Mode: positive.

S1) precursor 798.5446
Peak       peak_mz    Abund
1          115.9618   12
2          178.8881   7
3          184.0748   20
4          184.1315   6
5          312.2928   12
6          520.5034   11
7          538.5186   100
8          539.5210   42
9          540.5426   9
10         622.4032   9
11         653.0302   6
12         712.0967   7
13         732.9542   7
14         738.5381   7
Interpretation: Tentatively the lipid SHexCer 34:0;O3 (C40H79NO12S, [M+H]+). (p = 0.58). RT = 6.1 min

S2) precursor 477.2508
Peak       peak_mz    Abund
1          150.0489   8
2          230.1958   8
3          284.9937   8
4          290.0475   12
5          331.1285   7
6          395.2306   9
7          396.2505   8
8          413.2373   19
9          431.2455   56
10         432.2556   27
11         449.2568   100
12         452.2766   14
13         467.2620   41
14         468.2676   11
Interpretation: Losses from the precursor: CO to 449.2568, CH2O2 to 431.2455, CH2O2 + H2O to 413.2373. RT = 5.8 min

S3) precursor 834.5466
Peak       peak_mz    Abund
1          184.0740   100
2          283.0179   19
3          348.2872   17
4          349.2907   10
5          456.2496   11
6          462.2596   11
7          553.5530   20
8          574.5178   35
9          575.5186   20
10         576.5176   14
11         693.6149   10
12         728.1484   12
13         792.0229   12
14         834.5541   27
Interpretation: Ion formula probably C41H82NNaO12P+. Another ion of the same compound would help confirm this. (p = 0.80). RT = 6.1 min

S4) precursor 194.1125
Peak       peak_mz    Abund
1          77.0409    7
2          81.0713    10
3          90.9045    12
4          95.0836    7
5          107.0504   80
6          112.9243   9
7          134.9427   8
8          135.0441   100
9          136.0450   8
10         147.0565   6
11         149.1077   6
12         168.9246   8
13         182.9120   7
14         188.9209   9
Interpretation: Unassigned. RT = 5.5 min

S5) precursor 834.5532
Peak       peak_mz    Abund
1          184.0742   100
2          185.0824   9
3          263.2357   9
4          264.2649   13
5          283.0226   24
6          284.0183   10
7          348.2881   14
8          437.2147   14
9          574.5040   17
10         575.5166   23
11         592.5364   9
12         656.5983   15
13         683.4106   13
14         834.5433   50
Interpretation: Ion formula probably C41H82NNaO12P+. Another ion of the same compound would help confirm this. (p = 0.73). RT = 6.1 min

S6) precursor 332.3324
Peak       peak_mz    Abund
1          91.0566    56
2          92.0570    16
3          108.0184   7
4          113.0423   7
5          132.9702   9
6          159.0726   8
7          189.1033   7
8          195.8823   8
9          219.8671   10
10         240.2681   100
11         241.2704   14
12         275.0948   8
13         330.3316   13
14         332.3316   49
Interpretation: Tentatively Benzyl-dimethyl-tetradecylammonium, CCCCCCCCCCCCCC[N+](C)(C)Cc1ccccc1 or a related isomer (C23H42N, [M]+). Class: Benzene and substituted derivatives. (p = 0.58). RT = 6.2 min.
Possible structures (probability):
- Benzyl-dimethyl-tetradecylammonium, CCCCCCCCCCCCCC[N+](C)(C)Cc1ccccc1 as [M]+: 0.58
- N-benzylhexadecan-1-amine, CCCCCCCCCCCCCCCCNCc1ccccc1 as [M+H]+: 0.06
- Piptamine(antibiotic), CCCCCCCCCCCCCCCN(C)Cc1ccccc1 as [M+H]+: 0.03
- none of these: 0.33

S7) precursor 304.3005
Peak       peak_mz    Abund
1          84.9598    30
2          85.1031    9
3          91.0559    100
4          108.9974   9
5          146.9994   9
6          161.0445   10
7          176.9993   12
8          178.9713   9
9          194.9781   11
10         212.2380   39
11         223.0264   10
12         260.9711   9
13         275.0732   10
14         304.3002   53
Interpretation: Tentatively Benzododecinium, CCCCCCCCCCCC[N+](C)(C)Cc1ccccc1 or a related isomer (C21H38N, [M]+). Class: Benzene and substituted derivatives. (p = 0.58). RT = 5.6 min.
Possible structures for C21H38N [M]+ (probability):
- Benzododecinium, CCCCCCCCCCCC[N+](C)(C)Cc1ccccc1: 0.58
- none of these: 0.42

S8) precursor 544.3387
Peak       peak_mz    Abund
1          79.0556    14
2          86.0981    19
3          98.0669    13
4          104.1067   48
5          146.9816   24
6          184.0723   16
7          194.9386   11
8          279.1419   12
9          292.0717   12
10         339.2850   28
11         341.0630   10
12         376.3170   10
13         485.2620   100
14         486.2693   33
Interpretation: Ion formula probably C26H52NNaO7P+. A better scan would help confirm this. RT = 6.4 min

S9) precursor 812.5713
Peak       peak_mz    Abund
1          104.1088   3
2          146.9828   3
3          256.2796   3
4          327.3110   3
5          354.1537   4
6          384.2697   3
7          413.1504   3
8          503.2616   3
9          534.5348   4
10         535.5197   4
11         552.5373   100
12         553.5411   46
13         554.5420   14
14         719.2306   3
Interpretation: Likely formula C41H82NO12P ([M+H]+, ion C41H83NO12P+). (p = 0.80). RT = 6.2 min

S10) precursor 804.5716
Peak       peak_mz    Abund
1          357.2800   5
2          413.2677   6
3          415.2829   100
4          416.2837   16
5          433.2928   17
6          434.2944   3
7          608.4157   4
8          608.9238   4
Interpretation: Ion formula probably C39H82NO15+. The call may need more than this one scan. (p = 0.53). RT = 6.0 min.
Possible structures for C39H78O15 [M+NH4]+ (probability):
- CCCCCCCCCCCCCOCCOCCOCCOCCOCCOCCOCCOCCOCCOCCOCCOCCOCC(=O)O: 0.20
- none of these: 0.80

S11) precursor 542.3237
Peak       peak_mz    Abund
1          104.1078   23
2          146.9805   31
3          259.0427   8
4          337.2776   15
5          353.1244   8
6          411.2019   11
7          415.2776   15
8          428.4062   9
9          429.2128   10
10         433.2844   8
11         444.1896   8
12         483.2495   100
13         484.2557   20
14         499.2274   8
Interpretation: Losses from the precursor: C3H9N to 483.2495. Probably LPC 18:2, C26H50NO7P, as [M+Na]+. Another ion of the same compound would help confirm this. (p = 0.83). RT = 6.0 min

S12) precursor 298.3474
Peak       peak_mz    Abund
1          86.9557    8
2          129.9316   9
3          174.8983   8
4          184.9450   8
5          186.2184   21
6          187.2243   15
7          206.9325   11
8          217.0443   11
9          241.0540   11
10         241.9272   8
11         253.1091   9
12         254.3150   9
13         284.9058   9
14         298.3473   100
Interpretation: Ion formula probably C20H44N+. RT = 5.8 min

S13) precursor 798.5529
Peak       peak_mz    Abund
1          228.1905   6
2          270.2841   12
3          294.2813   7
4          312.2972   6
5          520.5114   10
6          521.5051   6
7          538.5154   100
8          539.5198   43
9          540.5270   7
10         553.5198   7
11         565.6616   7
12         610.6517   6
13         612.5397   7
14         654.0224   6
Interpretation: Tentatively the lipid PI-Cer 34:0;O3 (C40H80NO12P, [M+H]+). (p = 0.58). RT = 6.1 min

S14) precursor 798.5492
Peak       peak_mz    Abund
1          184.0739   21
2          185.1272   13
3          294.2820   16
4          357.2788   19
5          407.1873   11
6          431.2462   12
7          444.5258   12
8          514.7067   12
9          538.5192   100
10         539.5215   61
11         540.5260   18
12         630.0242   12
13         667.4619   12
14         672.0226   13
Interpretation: Tentatively the lipid PI-Cer 34:0;O3 (C40H80NO12P, [M+H]+). (p = 0.58). RT = 5.9 min

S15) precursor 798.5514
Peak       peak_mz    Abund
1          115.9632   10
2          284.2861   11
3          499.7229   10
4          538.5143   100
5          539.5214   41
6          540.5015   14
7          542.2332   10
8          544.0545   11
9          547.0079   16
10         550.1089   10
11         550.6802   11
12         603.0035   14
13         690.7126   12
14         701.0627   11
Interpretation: Tentatively the lipid PI-Cer 34:0;O3 (C40H80NO12P, [M+H]+). (p = 0.63). RT = 5.8 min

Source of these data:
Organism: Bacteroides eggerthii
Instrument: maXis
Preparation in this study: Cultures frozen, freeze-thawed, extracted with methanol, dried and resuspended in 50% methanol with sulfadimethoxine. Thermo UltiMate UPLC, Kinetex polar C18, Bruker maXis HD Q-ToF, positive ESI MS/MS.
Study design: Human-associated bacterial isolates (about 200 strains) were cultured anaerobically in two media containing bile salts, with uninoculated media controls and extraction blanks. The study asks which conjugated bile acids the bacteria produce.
Strain: Bacteroides eggerthii 1_2_48FAA
Time: 72 h anaerobic incubation
Extract: methanol
Medium: fecal culture medium with bile salts
Method: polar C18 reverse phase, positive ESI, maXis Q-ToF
Material: bacterial culture
Data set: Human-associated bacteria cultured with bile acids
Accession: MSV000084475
